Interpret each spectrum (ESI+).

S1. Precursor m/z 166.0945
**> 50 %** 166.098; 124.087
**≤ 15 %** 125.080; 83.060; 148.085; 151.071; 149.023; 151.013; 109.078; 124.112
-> Small ions: 83.060 C4H7N2+. Tentative formulas, best first: C6H13N3NaO+ 0.11. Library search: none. It comes off at 9.6 min.

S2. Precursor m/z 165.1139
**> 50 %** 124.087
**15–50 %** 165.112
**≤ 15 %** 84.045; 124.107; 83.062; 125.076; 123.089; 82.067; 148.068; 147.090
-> Composition C8H13N4+; not identified further. A better scan would help confirm this. (p = 0.92). It comes off at 9.2 min.
Fragment ions: 124.087 = C6H10N3+ (C2H3N lost) | 165.112 = C8H13N4+ precursor

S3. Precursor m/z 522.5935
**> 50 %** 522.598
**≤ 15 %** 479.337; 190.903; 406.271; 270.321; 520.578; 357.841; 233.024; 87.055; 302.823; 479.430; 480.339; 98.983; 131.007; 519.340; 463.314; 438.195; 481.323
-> Ion formula probably C36H76N+. A better scan would help confirm this. It comes off at 9.4 min.

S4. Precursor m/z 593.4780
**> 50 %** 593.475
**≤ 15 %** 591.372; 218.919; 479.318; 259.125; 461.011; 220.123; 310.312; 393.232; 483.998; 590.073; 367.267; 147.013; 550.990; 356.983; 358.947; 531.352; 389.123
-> Ion formula probably C36H65O6+. A better scan would help confirm this. It comes off at 10.2 min.

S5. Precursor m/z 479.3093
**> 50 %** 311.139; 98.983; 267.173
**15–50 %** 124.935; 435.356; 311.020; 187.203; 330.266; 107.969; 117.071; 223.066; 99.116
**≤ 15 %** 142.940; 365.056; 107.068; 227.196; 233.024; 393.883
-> Small ions: 99.116 C7H15+. No confident formula. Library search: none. It comes off at 9.9 min.

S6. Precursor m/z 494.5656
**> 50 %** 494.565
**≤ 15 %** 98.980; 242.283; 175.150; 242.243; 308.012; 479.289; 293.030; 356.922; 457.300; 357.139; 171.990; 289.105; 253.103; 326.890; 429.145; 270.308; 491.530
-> Ion formula probably C34H72N+. It comes off at 10.1 min.

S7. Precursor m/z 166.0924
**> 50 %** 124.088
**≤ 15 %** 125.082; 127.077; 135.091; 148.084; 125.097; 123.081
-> No confident formula. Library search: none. It comes off at 9.5 min.

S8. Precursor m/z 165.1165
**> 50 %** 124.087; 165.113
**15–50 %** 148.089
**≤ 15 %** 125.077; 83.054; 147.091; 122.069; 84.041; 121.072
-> Precursor loses NH3 to 148.089. No confident formula. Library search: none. It comes off at 9.4 min.

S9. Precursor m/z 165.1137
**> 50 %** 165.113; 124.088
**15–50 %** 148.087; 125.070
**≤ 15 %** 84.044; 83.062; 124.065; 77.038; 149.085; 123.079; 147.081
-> Ion formula probably C8H13N4+. A better scan would help confirm this. It comes off at 9.6 min.

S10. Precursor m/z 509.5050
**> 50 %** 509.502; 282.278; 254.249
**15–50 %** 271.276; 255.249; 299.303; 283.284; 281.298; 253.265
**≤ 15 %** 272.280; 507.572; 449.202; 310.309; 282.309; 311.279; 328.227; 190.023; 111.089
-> Ion formula probably C32H65N2O2+. A better scan would help confirm this. (p = 0.78). It comes off at 9.7 min.
Fragment ions: 254.249 = C16H32NO+ | 282.278 = C18H36NO+ | 299.303 = C18H39N2O+ | 310.309 = C20H40NO+ | 509.502 = C32H65N2O2+ precursor
Possible structures for C32H64N2O2 [M+H]+ (probability): N-[2-(tetradecanoylamino)ethyl]hexadecanamide, CCCCCCCCCCCCCCCC(=O)NCCNC(=O)CCCCCCCCCCCCC (0.09) | N-[4-(tetradecanoylamino)butyl]tetradecanamide, CCCCCCCCCCCCCC(=O)NCCCCNC(=O)CCCCCCCCCCCCC (0.03) | something else (0.88)

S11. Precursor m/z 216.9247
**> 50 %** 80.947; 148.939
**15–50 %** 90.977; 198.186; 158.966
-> Likely inorganic or metal-containing ion. (p = 0.80). It comes off at 9.9 min.

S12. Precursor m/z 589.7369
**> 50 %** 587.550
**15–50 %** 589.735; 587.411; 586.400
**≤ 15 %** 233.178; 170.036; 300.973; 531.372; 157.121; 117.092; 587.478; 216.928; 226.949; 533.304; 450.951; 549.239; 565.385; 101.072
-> Small ions: 117.092 C6H13O2+, 101.072 C4H9N2O+. No confident formula. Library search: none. It comes off at 10.3 min.

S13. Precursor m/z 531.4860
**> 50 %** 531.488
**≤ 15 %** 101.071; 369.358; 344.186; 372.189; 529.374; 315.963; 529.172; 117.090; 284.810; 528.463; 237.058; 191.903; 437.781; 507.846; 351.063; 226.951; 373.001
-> Composition C32H64N2NaO2+; not identified further. This ion alone may not settle the call. It comes off at 9.7 min.

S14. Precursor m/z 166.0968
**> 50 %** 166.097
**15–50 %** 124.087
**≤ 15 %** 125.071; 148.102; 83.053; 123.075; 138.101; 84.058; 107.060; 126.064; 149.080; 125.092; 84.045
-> C8H12N3O+; most likely C8H11N3O as [M+H]+. No structure assigned. A better scan would help confirm this. (p = 0.90). It comes off at 9.5 min.
Fragment ions: 107.060 = C6H7N2+ (C2H5NO lost) | 124.087 = C6H10N3+ (C2H2O lost) | 125.071 = C6H9N2O+ (C2H3N lost) | 166.097 = C8H12N3O+ precursor

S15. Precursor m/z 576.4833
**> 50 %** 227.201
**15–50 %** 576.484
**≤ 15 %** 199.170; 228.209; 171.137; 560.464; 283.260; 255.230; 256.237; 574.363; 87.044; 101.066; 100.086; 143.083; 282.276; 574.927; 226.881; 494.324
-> Ion formula probably C32H66NO7+. This ion alone may not settle the call. (p = 0.88). It comes off at 9.2 min.
Fragment ions: 171.137 = C10H19O2+ | 227.201 = C14H27O2+ | 255.230 = C16H31O2+ | 576.484 = C32H66NO7+ precursor

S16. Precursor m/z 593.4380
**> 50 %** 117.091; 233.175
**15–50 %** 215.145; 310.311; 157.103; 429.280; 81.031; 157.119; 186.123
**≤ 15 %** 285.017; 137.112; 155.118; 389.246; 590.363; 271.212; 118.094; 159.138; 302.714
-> Ion formula probably C30H61N2O9+. A better scan would help confirm this. It comes off at 9.2 min.

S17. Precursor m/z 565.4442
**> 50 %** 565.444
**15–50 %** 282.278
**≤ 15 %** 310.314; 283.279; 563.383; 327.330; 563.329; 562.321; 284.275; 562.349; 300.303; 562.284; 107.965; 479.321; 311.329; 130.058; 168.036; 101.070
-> Ion formula probably C32H62NaO6+. This ion alone may not settle the call. It comes off at 9.7 min.

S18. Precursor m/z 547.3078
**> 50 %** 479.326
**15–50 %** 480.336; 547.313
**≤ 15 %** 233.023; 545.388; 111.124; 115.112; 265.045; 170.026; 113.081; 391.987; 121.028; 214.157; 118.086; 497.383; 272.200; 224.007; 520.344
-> Small ions: 118.086 C5H12NO2+, 115.112 C7H15O+. No confident formula. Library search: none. It comes off at 10.0 min.

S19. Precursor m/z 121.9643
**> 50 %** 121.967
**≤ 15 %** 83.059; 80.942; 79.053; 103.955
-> Likely inorganic or metal-containing ion. A better scan would help confirm this. (p = 0.70). It comes off at 10.0 min.

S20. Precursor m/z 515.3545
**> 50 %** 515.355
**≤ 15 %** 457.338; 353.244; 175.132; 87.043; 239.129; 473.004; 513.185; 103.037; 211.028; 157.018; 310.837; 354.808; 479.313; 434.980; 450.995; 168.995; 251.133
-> Ion formula probably C28H51O8+. A better scan would help confirm this. It comes off at 10.1 min.

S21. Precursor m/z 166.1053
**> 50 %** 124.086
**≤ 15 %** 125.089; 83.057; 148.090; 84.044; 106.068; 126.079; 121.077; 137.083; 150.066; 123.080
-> No confident formula. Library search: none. It comes off at 9.7 min.

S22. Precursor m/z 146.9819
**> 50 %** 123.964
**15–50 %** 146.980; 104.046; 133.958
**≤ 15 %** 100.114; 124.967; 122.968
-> Likely inorganic or metal-containing ion. (p = 0.80). It comes off at 9.2 min.

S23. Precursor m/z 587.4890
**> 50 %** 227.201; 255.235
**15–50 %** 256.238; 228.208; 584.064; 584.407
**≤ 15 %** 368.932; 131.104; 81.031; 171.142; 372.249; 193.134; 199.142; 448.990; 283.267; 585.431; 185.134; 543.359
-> Ion formula probably C34H67O7+. (p = 0.57). It comes off at 9.7 min.
Fragment ions: 227.201 = C14H27O2+

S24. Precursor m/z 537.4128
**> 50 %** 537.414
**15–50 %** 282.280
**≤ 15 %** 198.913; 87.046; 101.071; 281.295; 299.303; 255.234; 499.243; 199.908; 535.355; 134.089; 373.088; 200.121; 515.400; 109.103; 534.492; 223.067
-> Ion formula probably C30H58NaO6+. This ion alone may not settle the call. It comes off at 9.3 min.

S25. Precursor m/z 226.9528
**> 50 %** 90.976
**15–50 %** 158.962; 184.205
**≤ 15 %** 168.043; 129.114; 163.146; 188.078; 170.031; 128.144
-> Reads as salt cluster ion (C3H3O6Na4+). (p = 0.97). It comes off at 10.3 min.

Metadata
Source: Homo sapiens
MS platform: maXis
Study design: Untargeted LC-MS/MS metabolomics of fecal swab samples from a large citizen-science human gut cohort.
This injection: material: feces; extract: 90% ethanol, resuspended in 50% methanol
Study: AmericanGut3K dataset
